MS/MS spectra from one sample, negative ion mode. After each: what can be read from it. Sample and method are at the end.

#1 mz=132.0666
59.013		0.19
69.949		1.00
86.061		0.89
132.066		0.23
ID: The ion is C5H10NO3-. (p = 0.99).
Fragment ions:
  132.066: C5H10NO3- (precursor)
  86.061: C4H8NO- loss of CH2O2
  59.013: C2H3O2- loss of C3H7NO

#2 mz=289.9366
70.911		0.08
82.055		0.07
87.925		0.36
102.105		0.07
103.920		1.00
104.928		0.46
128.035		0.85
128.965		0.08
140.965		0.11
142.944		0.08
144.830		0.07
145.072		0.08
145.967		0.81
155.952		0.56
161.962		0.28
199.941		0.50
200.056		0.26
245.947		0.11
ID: Likely inorganic or metal-containing ion. (p = 0.80).

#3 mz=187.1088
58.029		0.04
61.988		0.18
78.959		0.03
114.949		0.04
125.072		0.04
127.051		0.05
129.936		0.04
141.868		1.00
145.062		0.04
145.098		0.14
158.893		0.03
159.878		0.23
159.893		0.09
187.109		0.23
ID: The ion is C8H15N2O3-. Much of the strong signal is not assigned to this ion.

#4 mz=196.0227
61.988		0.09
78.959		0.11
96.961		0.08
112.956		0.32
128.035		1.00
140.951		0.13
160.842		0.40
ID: Likely inorganic or metal-containing ion. (p = 0.80).

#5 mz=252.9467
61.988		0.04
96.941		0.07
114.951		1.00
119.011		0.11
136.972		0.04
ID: Likely inorganic or metal-containing ion. (p = 0.80).

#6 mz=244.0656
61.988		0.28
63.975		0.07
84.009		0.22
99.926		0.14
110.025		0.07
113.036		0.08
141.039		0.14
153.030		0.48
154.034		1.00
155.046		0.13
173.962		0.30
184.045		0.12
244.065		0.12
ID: Losses from the precursor: C2H4O2 to 184.045.

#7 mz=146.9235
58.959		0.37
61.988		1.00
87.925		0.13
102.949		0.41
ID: Likely inorganic or metal-containing ion. (p = 0.80).

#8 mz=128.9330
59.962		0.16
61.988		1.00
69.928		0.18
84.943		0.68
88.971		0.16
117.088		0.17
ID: Likely inorganic or metal-containing ion. (p = 0.65).

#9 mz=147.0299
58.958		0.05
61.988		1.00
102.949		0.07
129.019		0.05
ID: The ion is C5H7O5-. Much of the strong signal is not assigned to this ion.

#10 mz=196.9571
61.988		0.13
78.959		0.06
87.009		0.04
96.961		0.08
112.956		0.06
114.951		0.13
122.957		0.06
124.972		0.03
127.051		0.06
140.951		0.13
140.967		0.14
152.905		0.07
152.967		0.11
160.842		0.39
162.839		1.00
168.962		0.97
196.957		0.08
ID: Likely inorganic or metal-containing ion. (p = 0.80).

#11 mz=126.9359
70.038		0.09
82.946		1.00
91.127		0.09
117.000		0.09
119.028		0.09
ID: [M-H]- of C2H2Cl2O2; best candidate, uncertain: Dichloroacetic acid, O=C(O)C(Cl)Cl. Likely class: Carboxylic acids and derivatives. (p = 0.60).
Ranked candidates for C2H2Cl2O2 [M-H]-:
  Dichloroacetic acid, O=C(O)C(Cl)Cl (60%)
  2,2-dichloroethene-1,1-diol, OC(O)=C(Cl)Cl (11%)
  1,2-dichloroethene-1,2-diol, OC(Cl)=C(O)Cl (4%)
  something else (25%)
Fragment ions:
  82.946: CHCl2- loss of CO2

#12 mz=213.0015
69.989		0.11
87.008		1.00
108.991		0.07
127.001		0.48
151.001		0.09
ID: Losses from the precursor: C3H2O3 to 127.001.

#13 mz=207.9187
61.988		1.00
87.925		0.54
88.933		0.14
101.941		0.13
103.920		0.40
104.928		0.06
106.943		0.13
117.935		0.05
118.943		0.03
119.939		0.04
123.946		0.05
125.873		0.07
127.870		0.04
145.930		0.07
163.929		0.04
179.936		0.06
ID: Likely inorganic or metal-containing ion. (p = 0.80).

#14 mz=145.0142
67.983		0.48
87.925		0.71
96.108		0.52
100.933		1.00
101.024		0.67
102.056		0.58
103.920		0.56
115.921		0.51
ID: Likely formula C5H6O5 ([M-H]-, ion C5H5O5-). Much of the strong signal is not assigned to this ion.

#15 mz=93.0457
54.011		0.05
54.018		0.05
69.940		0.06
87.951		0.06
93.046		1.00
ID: Tentative composition C5H5N2-.

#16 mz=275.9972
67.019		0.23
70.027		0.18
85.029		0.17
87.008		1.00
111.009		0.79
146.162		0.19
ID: Unknown.

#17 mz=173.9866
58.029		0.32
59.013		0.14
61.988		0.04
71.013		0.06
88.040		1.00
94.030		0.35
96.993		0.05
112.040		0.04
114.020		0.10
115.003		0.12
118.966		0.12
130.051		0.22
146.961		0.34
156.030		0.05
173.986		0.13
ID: Likely formula C5H5NO4S ([M-H]-, ion C5H4NO4S-). Much of the strong signal is not assigned to this ion.

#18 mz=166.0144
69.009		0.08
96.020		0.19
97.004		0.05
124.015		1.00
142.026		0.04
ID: No annotation.

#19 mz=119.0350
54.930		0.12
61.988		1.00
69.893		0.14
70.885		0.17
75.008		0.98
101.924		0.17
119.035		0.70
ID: The ion is C4H7O4-.
